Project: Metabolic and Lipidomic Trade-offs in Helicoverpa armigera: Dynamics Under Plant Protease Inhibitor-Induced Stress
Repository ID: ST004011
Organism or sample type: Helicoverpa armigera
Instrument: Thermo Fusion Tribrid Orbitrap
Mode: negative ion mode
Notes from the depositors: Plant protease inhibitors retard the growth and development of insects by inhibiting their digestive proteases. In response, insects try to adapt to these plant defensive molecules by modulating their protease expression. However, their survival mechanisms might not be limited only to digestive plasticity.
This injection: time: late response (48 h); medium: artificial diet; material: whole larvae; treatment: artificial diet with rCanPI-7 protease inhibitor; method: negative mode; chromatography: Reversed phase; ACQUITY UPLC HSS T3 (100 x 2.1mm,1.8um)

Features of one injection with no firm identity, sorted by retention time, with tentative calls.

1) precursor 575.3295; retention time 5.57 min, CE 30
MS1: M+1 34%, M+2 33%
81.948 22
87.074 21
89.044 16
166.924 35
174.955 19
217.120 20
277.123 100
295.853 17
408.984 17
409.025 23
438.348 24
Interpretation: C29H52ClN2O5S-; most likely C29H52N2O5S as [M+Cl]-. No structure assigned. A better scan would help confirm this. Estimated probability 0.71.
Possible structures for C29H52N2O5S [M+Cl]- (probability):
0.14 CCCCCC=CCC=CCCCCCCCC(=O)SCCNC(=O)CCNC(=O)C(O)C(C)(C)CO (in silico)
0.86 not listed

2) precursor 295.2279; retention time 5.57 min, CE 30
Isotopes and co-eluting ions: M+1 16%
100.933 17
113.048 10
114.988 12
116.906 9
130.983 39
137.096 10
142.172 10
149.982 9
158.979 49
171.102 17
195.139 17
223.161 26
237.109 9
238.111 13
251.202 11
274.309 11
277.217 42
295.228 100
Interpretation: Fragment formulas: 277.217 C18H29O2-, 251.202 C16H27O2-, 195.139 C12H19O2-, 171.102 C9H15O3-. Ion formula C18H31O3-; adduct and structure open.

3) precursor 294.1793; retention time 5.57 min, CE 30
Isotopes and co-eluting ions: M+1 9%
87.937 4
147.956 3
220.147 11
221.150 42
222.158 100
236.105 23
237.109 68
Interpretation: Ion formula C17H25O4-; adduct and structure open. The selected precursor is its M+1 isotope peak.

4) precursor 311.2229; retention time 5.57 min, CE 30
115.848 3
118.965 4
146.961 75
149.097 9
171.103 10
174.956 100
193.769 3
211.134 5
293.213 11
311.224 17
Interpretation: Fragments: 293.213 C18H29O3-, 171.103 C9H15O3-. Best ion formula, uncertain: C18H31O4-. Some main peaks are unassigned, so the spectrum may be mixed. The spectrum may be mixed.

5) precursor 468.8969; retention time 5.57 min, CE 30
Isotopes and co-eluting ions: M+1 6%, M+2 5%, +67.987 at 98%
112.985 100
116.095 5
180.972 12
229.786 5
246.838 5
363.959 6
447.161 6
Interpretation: Likely inorganic or metal-containing ion. Estimated probability 0.65.

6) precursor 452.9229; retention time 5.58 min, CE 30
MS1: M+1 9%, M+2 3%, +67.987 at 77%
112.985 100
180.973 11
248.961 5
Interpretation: Likely salt cluster ion: C7H7O14Na6-. Estimated probability 0.96.

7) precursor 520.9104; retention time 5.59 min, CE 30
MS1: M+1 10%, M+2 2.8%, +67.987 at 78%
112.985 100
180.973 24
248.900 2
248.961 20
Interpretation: Likely inorganic or metal-containing ion. Estimated probability 0.80.

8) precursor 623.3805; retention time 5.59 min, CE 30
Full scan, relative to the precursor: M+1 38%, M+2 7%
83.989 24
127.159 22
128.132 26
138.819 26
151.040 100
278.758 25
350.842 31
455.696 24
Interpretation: Best ion formula, uncertain: C34H55O10-. A better scan would help confirm this. Some main peaks are unassigned, so the spectrum may be mixed.

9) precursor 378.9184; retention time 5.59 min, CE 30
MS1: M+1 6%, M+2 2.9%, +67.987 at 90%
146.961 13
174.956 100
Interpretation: Likely inorganic or metal-containing ion. Estimated probability 0.65.

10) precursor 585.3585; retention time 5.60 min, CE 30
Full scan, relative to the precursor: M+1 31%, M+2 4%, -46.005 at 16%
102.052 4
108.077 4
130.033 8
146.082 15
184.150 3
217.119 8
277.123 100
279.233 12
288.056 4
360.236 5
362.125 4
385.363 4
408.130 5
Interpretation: Main product ions: 279.233 C18H31O2-, 146.082 C6H12NO3-. Best ion formula, uncertain: C30H53N2O7S-. Estimated probability 0.63.

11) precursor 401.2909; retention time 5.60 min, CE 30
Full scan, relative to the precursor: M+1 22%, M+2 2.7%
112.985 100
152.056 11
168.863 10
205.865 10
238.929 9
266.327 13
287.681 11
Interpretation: Best ion formula, uncertain: C22H41O6-. Some main peaks are unassigned, so the spectrum may be mixed.

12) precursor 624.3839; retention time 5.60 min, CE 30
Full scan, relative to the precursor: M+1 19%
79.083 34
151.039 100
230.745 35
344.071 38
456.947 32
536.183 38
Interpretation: Best ion formula, uncertain: C34H55O10-. The selected precursor is its M+1 isotope peak.

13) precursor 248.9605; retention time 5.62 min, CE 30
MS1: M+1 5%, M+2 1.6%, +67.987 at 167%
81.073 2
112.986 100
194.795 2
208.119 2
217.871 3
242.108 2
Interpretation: Likely inorganic or metal-containing ion. Estimated probability 0.65.

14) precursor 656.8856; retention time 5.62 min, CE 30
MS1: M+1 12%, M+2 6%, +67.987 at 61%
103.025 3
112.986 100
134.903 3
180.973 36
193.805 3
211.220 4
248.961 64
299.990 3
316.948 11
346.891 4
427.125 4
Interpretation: Likely inorganic or metal-containing ion. Estimated probability 0.80.

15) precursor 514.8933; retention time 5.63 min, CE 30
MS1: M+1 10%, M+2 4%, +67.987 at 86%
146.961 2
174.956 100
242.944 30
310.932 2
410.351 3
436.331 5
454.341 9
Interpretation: Likely inorganic or metal-containing ion. Estimated probability 0.80.

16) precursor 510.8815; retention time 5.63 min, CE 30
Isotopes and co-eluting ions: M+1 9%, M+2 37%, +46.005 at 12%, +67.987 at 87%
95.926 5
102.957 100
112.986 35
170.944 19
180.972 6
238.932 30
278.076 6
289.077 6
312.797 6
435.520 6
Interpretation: Likely inorganic or metal-containing ion. Estimated probability 0.80.

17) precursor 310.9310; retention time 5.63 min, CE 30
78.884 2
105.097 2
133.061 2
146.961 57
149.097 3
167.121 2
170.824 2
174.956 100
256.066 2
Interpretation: Likely inorganic or metal-containing ion. Estimated probability 0.80. The spectrum may be mixed.

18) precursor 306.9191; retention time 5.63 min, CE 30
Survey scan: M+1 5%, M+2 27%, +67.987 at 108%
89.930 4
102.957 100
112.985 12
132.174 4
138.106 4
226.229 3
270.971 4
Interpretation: Likely inorganic or metal-containing ion. Estimated probability 0.65.

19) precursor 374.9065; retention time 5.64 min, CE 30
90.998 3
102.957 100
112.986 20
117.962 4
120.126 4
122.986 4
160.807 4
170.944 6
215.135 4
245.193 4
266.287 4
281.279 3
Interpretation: Likely salt cluster ion: C5H5O10ClNa5-. Estimated probability 0.97. The spectrum may be mixed.

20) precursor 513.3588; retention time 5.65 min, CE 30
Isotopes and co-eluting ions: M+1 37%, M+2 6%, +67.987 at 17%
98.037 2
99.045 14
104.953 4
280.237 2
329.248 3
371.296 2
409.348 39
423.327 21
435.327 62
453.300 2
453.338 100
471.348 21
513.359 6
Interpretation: Main product ions: 471.348 C30H47O4-, 453.338 C30H45O3-, 435.327 C30H43O2-, 423.327 C29H43O2-, 409.348 C29H45O-, 99.045 C5H7O2-. Best ion formula, uncertain: C32H49O5-. Estimated probability 0.83.

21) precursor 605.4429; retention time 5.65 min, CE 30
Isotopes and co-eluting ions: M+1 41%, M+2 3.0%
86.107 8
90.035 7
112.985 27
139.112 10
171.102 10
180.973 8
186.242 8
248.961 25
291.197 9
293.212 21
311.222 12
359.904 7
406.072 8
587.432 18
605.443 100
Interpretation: Assigned ions: 587.432 C36H59O6-, 311.222 C18H31O4-, 293.212 C18H29O3-, 291.197 C18H27O3-, 171.102 C9H15O3-, 139.112 C9H15O-. Best ion formula, uncertain: C36H61O7-.

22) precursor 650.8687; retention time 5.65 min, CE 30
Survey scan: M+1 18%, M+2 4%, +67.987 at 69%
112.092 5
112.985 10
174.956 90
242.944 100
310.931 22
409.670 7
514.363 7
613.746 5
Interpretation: Likely inorganic or metal-containing ion. A better scan would help confirm this. Estimated probability 0.78.

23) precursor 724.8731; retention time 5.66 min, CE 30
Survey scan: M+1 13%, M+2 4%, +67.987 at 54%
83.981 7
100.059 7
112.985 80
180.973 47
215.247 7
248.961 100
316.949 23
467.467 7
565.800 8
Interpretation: Likely salt cluster ion: C11H7O18F6Na8-. Estimated probability 0.87.

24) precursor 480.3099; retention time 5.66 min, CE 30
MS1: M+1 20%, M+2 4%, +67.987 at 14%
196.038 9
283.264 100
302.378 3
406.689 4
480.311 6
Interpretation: Main product ions: 283.264 C18H35O2-, 196.038 C5H11NO5P-. Probably LPE 18:0, C23H48NO7P, as [M-H]-. Estimated probability 0.81.

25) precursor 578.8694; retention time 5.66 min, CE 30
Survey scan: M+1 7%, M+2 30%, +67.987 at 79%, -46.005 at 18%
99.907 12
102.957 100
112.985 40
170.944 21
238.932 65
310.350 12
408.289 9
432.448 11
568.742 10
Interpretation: Likely inorganic or metal-containing ion. Estimated probability 0.80.
